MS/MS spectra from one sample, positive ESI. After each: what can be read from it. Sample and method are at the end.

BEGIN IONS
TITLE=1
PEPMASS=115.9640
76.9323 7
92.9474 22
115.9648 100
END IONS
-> Reads as inorganic or metal-containing ion. This scan alone may not settle the call. Elutes at 14.1 min.

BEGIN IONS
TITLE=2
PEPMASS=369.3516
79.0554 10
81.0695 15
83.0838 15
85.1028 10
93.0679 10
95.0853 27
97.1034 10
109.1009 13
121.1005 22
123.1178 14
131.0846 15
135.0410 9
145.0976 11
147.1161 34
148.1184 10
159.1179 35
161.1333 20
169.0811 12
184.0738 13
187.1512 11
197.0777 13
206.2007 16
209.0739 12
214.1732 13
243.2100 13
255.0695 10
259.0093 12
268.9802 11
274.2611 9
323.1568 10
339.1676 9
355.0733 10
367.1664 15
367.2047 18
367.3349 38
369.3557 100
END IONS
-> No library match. No confident formula. Low-mass fragments fit 145.0976 C6H13N2O2+, 121.1005 C9H13+, 109.1009 C8H13+, 95.0853 C7H11+, 81.0695 C6H9+. Elutes at 14.2 min.

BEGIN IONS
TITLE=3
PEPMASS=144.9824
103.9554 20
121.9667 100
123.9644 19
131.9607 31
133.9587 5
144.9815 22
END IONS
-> Reads as inorganic or metal-containing ion. Elutes at 14.3 min.

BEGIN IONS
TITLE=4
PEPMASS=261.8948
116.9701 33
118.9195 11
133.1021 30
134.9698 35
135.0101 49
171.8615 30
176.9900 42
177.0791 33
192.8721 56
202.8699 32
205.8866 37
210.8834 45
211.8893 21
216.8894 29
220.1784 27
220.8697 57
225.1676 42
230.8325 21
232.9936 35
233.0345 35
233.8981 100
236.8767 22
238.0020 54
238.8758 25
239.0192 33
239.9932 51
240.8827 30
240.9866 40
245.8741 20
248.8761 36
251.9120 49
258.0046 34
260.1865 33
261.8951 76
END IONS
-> Ion formula probably C4H2BrNNaO6+. This scan alone may not settle the call. Some main peaks are unassigned, so the spectrum may be mixed. Elutes at 14.2 min.

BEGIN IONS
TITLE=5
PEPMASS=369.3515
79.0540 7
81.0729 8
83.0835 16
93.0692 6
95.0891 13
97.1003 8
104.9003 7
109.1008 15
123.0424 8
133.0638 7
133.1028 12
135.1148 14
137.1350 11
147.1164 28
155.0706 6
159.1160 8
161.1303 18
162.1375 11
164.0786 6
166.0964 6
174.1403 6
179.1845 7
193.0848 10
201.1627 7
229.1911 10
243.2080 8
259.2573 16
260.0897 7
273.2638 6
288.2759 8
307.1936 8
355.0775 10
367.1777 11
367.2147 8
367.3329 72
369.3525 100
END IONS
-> Ion formula probably C27H45+. Elutes at 14.2 min.

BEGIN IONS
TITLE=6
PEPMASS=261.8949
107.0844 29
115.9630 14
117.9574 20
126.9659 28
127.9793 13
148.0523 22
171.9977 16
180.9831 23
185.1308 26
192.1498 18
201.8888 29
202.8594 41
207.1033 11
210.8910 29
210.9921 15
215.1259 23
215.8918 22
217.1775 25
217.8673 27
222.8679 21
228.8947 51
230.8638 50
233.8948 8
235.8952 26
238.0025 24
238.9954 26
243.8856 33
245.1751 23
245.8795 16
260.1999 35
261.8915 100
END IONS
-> Ion formula probably C4H2BrNNaO6+. This scan alone may not settle the call. Elutes at 14.2 min.

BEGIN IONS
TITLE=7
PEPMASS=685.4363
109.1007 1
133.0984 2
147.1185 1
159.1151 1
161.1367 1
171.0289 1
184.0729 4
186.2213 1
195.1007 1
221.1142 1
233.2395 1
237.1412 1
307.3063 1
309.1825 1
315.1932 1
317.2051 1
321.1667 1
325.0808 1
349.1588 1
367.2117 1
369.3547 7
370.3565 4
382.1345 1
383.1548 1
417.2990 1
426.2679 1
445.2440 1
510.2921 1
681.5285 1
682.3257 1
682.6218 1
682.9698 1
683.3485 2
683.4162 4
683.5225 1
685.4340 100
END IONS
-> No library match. No confident formula. Low-mass fragments fit 171.0289 C7H7O5+, 109.1007 C8H13+. Elutes at 14.0 min.

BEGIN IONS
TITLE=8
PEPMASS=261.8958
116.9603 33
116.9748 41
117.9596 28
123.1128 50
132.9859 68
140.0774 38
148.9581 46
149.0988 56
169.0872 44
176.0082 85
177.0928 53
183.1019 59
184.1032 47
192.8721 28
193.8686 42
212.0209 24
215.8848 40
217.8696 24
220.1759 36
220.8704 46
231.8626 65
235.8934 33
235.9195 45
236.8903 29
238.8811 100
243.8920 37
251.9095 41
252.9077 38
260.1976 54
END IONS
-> Reads as inorganic or metal-containing ion. Elutes at 14.2 min.

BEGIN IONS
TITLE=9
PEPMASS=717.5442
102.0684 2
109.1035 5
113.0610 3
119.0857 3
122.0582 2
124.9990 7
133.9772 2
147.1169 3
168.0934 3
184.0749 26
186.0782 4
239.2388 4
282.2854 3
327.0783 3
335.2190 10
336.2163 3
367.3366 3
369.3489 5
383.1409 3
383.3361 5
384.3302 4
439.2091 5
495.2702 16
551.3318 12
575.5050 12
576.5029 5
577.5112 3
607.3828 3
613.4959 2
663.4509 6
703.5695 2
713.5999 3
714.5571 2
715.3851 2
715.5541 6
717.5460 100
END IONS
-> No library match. No confident formula. Low-mass fragments fit 147.1169 C11H15+, 119.0857 C9H11+. Elutes at 14.0 min.

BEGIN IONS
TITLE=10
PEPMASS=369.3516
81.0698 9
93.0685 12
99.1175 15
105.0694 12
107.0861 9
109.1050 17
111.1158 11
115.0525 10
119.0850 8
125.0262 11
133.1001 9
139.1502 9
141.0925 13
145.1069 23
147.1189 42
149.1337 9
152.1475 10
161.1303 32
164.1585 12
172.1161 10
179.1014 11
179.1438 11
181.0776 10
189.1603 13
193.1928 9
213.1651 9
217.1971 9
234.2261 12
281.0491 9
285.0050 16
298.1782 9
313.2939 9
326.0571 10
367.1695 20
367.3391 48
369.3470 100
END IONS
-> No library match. No confident formula. Low-mass fragments fit 119.0850 C9H11+, 107.0861 C8H11+, 105.0694 C8H9+, 81.0698 C6H9+. Elutes at 14.0 min.

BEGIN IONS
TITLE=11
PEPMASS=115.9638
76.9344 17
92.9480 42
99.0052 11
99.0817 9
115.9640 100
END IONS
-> Reads as inorganic or metal-containing ion. Elutes at 14.1 min.

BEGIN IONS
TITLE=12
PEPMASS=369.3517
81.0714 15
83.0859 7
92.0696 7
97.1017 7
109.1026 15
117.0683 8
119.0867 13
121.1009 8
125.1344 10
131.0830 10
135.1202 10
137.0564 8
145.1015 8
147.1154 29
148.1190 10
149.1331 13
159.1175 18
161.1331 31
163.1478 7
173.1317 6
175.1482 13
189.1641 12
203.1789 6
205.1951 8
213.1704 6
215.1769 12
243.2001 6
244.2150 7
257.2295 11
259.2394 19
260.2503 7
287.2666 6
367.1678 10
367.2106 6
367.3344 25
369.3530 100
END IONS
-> Ion formula C27H45+; adduct and structure open. This scan alone may not settle the call. Elutes at 14.3 min.

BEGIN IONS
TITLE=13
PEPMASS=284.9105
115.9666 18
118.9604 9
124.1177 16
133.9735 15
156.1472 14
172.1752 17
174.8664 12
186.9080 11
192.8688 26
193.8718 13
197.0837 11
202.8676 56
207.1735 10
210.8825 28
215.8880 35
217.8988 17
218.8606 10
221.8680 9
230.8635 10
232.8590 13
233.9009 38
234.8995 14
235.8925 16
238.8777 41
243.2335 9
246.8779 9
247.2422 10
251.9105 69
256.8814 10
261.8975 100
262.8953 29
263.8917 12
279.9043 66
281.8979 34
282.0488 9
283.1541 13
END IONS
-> Reads as inorganic or metal-containing ion. Elutes at 14.2 min.

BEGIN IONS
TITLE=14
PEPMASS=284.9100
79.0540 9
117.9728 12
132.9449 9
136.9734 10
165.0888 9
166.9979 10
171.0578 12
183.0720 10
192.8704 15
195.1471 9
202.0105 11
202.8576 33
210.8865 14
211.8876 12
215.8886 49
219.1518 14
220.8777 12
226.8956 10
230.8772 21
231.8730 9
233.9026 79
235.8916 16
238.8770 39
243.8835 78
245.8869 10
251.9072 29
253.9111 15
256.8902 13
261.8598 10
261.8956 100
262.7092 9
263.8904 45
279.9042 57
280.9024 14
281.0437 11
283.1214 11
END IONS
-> Reads as inorganic or metal-containing ion. Elutes at 14.3 min.

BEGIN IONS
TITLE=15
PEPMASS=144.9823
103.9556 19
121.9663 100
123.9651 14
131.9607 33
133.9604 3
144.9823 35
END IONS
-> Reads as inorganic or metal-containing ion. Elutes at 14.3 min.

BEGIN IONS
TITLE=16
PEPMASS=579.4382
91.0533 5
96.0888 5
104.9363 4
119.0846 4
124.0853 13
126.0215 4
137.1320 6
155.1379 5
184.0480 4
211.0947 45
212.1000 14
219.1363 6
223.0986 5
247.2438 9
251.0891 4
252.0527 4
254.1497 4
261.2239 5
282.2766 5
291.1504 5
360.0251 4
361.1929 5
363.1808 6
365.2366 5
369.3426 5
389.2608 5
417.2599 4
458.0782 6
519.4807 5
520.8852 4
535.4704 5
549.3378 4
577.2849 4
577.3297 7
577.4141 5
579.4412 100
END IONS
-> Ion formula probably C36H60NaO4+. Elutes at 14.3 min.

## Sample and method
Sample origin: Homo sapiens
MS platform: maXis 4G
Preparation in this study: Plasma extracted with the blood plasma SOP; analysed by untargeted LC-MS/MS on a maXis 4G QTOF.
Material: blood plasma
Clinical group: healthy
Title: Nobel twin study blood plasma
Keywords: blood, serum, twins, NAFLD, Cirrhosis
